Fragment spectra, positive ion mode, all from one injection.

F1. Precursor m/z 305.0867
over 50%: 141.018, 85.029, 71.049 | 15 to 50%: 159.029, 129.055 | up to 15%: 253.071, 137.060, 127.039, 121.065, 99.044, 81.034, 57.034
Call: Likely formula C12H16O9 ([M+H]+, ion C12H17O9+). It comes off at 0.6 min.

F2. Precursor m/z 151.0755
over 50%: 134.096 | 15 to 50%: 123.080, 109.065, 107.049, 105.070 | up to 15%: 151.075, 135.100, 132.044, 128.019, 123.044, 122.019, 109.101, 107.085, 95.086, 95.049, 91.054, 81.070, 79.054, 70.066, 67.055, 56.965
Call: Fragments: 123.080 C8H11O+, 109.065 C7H9O+, 107.049 C7H7O+, 105.070 C8H9+, 95.086 C7H11+, 79.054 C6H7+. Likely formula C9H10O2 ([M+H]+, ion C9H11O2+). Much of the strong signal is not assigned to this ion. It comes off at 0.6 min.

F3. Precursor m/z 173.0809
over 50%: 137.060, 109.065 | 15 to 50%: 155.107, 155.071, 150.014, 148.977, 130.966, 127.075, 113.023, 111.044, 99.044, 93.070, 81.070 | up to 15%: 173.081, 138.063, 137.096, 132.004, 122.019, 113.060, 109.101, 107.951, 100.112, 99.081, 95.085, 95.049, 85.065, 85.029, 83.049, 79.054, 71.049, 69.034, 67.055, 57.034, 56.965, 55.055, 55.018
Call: Peaks explained: 155.071 C8H11O3+, 137.060 C8H9O2+, 127.075 C7H11O2+, 111.044 C6H7O2+, 109.065 C7H9O+, 81.070 C6H9+. Likely formula C8H12O4 ([M+H]+, ion C8H13O4+). It comes off at 0.7 min.

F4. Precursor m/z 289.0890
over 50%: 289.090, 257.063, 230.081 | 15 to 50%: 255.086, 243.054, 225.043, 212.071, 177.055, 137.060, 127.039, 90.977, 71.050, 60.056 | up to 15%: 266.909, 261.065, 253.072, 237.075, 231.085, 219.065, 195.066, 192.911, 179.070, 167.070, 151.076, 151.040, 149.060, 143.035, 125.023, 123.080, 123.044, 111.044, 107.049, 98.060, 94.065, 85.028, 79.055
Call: Ion formula probably C12H17O8+. This scan alone may not settle the call. It comes off at 0.7 min.

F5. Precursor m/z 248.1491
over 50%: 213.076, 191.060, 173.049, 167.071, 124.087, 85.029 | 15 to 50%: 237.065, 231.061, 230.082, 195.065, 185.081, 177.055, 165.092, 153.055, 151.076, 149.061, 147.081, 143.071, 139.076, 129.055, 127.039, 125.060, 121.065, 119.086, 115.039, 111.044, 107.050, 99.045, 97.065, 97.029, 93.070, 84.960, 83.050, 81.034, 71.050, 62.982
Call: Composition C11H22NO5+; not identified further. This ion alone may not settle the call. It comes off at 0.7 min.

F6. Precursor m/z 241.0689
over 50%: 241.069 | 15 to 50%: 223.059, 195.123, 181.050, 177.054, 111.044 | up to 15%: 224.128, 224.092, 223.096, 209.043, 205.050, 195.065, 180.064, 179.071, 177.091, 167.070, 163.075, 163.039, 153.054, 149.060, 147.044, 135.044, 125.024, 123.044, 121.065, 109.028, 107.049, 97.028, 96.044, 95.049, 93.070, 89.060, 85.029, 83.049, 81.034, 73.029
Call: Fragments: 223.059 C11H11O5+, 181.050 C9H9O4+, 177.054 C10H9O3+, 111.044 C6H7O2+. Ion formula probably C11H13O6+. It comes off at 0.6 min.

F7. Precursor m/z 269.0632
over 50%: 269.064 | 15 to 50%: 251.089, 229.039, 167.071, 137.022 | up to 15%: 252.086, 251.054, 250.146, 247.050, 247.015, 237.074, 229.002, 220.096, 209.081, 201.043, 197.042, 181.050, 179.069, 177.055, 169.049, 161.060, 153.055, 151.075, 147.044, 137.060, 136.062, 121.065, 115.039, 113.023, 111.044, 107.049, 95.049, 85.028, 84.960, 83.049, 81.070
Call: Composition C10H14NaO7+; not identified further. This ion alone may not settle the call. It comes off at 0.7 min.

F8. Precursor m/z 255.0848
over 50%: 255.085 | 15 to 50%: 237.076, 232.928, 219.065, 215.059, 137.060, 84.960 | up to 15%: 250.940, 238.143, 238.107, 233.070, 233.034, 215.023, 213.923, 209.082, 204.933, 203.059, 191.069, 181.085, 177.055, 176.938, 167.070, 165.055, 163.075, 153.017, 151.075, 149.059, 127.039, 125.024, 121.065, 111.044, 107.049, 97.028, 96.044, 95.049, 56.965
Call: Ion formula probably C10H16NaO6+. This ion alone may not settle the call. It comes off at 0.7 min.

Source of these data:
Source: Mus musculus
MS platform: Q Exactive
Study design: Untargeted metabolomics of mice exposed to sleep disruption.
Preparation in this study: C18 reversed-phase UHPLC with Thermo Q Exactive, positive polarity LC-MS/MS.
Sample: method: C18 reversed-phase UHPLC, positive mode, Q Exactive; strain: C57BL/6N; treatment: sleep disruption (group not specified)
Project: ONR MouseStudy
